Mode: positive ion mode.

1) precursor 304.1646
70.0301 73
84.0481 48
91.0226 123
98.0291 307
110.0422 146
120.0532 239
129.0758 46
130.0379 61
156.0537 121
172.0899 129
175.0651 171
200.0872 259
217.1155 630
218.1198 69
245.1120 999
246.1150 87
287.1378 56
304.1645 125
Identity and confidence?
Reads as magnesium adduct ion (MgC14H29O3Cl+). Estimated probability 0.91. RT 1.0 min.

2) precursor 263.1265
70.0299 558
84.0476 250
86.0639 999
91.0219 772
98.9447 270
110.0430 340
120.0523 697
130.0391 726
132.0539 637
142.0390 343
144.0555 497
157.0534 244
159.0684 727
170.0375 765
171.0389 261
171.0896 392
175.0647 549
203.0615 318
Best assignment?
Low-mass fragments fit 144.0555 C8H6N3+. RT 1.0 min.

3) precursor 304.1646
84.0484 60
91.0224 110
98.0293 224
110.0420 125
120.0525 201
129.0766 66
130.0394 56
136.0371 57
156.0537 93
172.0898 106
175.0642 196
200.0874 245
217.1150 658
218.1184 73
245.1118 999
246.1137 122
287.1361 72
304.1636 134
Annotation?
Reads as magnesium adduct ion (MgC14H29O3Cl+). Estimated probability 0.91. RT 1.1 min.

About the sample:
Species: Staphylococcus sp.
MS platform: impact HD
Preparation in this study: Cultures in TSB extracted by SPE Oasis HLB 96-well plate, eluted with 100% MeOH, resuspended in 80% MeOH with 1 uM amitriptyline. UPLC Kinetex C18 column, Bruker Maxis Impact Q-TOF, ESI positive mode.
Material: culture extract of skin isolate
Medium: TSB
Extract: SPE HLB, 100% MeOH elution
Setting: human skin isolate
Dataset: Human Skin Microbiome Isolates
Repository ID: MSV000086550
